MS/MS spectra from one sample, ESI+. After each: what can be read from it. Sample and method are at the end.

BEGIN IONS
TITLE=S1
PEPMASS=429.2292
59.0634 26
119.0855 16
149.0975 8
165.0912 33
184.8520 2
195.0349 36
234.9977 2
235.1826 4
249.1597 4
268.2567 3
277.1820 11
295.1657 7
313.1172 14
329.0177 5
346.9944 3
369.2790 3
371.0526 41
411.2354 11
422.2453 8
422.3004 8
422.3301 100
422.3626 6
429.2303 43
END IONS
Low-mass fragments fit 149.0975 C10H13O+, 119.0855 C9H11+. Retention 1.0 min.

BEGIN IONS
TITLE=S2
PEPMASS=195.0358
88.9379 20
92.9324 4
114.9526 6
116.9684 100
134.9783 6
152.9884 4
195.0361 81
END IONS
Reads as inorganic or metal-containing ion. Retention 1.1 min.

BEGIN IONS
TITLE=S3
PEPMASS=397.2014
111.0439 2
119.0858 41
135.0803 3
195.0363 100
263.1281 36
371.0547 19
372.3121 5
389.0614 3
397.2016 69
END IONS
Ion formula C24H29O5+; adduct and structure open. This scan alone may not settle the call. Retention 1.1 min.

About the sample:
Organism: Mus musculus
Time: 10.5 months of age
Treatment: control diet (maternal)
Material: plasma
Method: QTOF positive mode
Data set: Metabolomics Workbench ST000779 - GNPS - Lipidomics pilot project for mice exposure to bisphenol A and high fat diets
